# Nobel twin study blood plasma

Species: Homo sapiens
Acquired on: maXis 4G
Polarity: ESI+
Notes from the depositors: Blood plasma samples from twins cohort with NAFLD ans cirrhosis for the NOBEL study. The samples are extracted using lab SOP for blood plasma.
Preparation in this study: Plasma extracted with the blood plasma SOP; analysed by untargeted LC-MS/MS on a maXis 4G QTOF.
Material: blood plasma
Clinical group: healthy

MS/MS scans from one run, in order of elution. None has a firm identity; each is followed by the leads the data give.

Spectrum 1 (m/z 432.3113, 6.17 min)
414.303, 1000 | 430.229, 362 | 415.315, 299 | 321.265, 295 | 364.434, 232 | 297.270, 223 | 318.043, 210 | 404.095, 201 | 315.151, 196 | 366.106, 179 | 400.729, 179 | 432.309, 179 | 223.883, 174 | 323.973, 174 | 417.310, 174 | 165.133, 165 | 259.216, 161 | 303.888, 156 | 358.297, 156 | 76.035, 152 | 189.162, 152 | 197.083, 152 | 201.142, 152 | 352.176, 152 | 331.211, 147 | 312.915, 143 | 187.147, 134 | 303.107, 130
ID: Ion formula C26H42NO4+; adduct and structure open. Some main peaks are unassigned, so the spectrum may be mixed.

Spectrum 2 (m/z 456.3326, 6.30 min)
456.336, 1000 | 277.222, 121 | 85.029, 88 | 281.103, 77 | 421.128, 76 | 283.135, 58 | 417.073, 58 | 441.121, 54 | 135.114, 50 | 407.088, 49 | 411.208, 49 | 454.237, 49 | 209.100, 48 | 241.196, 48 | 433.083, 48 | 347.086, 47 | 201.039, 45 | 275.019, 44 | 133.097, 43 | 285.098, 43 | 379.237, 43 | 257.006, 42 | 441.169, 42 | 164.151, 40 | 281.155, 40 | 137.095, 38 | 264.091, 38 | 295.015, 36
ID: Best ion formula, uncertain: C25H46NO6+. This scan alone may not settle the call.

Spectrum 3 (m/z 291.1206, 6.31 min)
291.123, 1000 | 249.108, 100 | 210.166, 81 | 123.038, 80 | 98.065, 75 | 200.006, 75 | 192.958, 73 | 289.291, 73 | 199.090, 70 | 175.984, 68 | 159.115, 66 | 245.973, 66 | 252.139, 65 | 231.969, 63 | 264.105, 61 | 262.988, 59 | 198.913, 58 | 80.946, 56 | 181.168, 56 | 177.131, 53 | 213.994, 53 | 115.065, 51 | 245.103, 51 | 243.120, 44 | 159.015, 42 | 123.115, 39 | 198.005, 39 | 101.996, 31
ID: Ion formula C14H20NaO5+; adduct and structure open. This ion alone may not settle the call.

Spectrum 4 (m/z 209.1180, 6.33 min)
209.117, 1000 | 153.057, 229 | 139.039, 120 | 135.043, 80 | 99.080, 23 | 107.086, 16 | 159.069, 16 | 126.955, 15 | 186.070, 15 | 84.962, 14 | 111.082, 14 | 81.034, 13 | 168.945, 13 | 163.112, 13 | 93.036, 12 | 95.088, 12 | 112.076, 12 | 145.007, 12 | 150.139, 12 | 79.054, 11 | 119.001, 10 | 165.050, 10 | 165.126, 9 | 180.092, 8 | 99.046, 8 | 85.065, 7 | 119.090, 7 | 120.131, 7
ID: Ion formula C12H17O3+; adduct and structure open. This scan alone may not settle the call.

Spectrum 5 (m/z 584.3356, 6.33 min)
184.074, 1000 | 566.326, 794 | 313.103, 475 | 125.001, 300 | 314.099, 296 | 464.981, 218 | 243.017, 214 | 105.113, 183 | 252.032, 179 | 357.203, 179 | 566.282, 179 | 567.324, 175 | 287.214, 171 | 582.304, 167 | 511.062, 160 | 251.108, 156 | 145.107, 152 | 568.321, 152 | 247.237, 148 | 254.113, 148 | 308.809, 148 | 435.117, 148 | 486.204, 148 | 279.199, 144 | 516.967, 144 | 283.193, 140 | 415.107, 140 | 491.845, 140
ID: Best ion formula, uncertain: C30H51NO8P+.

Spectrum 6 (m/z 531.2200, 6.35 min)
531.222, 1000 "precursor" | 355.189, 301 "C20H28NaO4+ (loss of C6H8O6)" | 309.185, 98 | 356.191, 83 | 485.212, 47 | 440.196, 42 | 310.191, 27 | 199.018, 26 | 417.690, 22 | 145.068, 21 | 289.213, 21 | 389.155, 21 | 217.122, 21 "C12H18NaO2+" | 287.204, 20 | 357.195, 19 | 373.203, 19 "C22H29O5+ (loss of C4H7NaO5)" | 452.427, 16 | 141.025, 16 | 291.123, 16 | 381.244, 15 | 193.087, 15 "C11H13O3+" | 459.169, 15 | 354.995, 14 | 529.143, 14 | 251.095, 13 | 306.157, 13 | 299.275, 13 | 225.055, 12 "C14H9O3+"
ID: Best ion formula, uncertain: C26H36NaO10+.

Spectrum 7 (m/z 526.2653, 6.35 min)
463.235, 1000 "C25H35O8+ (loss of CH5NO2)" | 287.202, 527 "C19H27O2+" | 464.239, 346 | 191.108, 310 "C12H15O2+" | 205.123, 294 "C13H17O2+" | 355.185, 164 | 245.153, 140 | 149.059, 139 | 288.206, 137 | 417.187, 108 | 217.123, 107 "C14H17O2+" | 333.215, 90 | 440.192, 87 "C21H30NO9+ (loss of C5H10O)" | 113.026, 68 | 141.018, 62 | 246.154, 61 | 385.174, 55 | 449.188, 54 | 227.144, 45 "C16H19O+" | 367.142, 45 "C18H23O8+ (loss of C8H17NO2)" | 438.993, 43 | 309.187, 41 | 243.139, 40 "C16H19O2+" | 285.191, 40 | 97.028, 39 | 466.246, 39 | 465.236, 38 | 206.123, 35
ID: Likely formula C26H36O10 ([M+NH4]+, ion C26H40NO10+).

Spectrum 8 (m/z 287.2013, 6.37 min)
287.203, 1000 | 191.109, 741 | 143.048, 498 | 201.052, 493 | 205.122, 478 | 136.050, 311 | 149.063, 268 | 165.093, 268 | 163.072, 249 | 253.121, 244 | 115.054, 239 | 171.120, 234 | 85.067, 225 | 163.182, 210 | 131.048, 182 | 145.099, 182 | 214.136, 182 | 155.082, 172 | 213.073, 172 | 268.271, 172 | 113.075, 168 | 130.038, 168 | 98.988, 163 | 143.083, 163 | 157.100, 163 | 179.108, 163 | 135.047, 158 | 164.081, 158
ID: Best ion formula, uncertain: C19H27O2+. This scan alone may not settle the call.

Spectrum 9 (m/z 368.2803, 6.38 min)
368.281, 1000 "precursor" | 85.029, 323 "C4H5O2+" | 144.101, 39 | 147.116, 26 | 189.164, 25 "C14H21+ (loss of C7H17NO4)" | 133.104, 24 | 97.065, 20 "C6H9O+" | 121.104, 19 | 109.067, 16 | 109.102, 16 "C8H13+" | 117.072, 13 | 221.267, 13 | 353.150, 12 | 97.103, 12 | 259.088, 12 | 295.956, 12 | 123.116, 11 | 81.068, 11 | 275.931, 11 | 107.050, 10 | 309.203, 10 | 86.034, 10 | 131.034, 10 | 131.085, 10 | 291.266, 10 | 266.061, 9 | 119.087, 9 | 219.140, 9
ID: Ion formula C21H38NO4+; adduct and structure open. This scan alone may not settle the call.

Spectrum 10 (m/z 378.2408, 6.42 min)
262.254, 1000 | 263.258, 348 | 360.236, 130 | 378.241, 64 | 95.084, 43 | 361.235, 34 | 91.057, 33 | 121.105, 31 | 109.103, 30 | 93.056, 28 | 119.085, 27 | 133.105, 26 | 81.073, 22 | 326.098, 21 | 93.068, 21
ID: Ion formula C18H37NO5P+; adduct and structure open. This scan alone may not settle the call. Some main peaks are unassigned, so the spectrum may be mixed.

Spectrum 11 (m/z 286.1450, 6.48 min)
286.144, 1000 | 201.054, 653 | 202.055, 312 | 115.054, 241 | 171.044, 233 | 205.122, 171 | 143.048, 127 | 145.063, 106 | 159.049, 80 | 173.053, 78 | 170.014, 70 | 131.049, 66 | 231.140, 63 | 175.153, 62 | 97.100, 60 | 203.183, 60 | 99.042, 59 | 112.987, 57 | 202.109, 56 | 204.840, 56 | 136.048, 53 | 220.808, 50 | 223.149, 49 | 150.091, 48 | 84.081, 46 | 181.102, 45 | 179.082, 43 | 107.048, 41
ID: Ion formula C17H20NO3+; adduct and structure open.

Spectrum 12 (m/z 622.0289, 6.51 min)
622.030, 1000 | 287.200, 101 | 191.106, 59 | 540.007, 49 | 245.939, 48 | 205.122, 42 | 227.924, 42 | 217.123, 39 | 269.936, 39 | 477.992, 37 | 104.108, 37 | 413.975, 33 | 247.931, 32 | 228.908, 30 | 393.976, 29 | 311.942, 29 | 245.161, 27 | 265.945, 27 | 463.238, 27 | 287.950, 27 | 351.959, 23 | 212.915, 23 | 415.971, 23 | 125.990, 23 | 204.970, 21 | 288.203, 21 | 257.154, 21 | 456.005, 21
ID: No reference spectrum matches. Formula: undetermined. Small ions: 104.108 C5H14NO+. Possible markers: 104.108 (choline).

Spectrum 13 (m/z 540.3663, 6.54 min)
540.367, 1000 "precursor" | 184.074, 408 "C5H15NO4P+" | 498.493, 150 | 104.108, 135 "C5H14NO+" | 507.501, 123 | 522.353, 68 | 124.999, 56 | 425.000, 26 | 321.942, 25 | 538.351, 25 | 181.999, 23 | 351.053, 23 | 166.072, 23 "C5H12NO5+" | 183.881, 23 | 296.256, 23 | 536.800, 23 | 79.006, 22 | 105.107, 22 | 499.006, 21 | 185.076, 20 | 431.244, 20 | 480.451, 20 | 124.945, 19 | 149.131, 19 | 161.132, 19 | 229.113, 19 | 417.889, 18 | 445.275, 18 "C23H42O6P+ (loss of C3H13NO2)"
ID: Best ion formula, uncertain: C26H55NO8P+. Likely class: Glycerophospholipids.

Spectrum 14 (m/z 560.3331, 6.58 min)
184.076, 1000 "C12H10NO+" | 104.107, 540 "C5H14NO+" | 542.327, 501 "C28H49NO7P+ (loss of H2O)" | 544.351, 292 | 125.000, 216 "C2H6O4P+" | 543.337, 146 "C28H50NO7P+•" | 367.196, 139 | 545.354, 132 | 372.298, 122 | 403.281, 120 | 215.995, 115 | 507.496, 110 | 442.464, 101 | 166.069, 91 | 216.063, 89 | 511.518, 89 | 274.269, 86 | 464.141, 86 | 499.002, 86 | 129.071, 84 "C10H9+" | 542.375, 84 | 546.637, 84 | 326.960, 82 | 358.985, 82 | 110.074, 79 | 346.235, 79 | 477.736, 79 | 323.258, 77 "C20H35O3+"
ID: A weak lead: PC 20:3, C28H50NO8P, [M+H]+.

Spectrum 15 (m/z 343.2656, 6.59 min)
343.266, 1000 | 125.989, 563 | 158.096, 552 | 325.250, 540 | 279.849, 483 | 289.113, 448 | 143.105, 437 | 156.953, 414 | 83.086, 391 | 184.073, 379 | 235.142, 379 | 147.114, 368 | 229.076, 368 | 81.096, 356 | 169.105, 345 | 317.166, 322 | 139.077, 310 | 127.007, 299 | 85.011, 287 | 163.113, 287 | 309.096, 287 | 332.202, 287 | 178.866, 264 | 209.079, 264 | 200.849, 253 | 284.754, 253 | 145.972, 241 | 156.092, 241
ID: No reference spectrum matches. Formula: undetermined. Small ions: 163.113 C11H15O+, 139.077 C8H11O2+, 83.086 C6H11+.
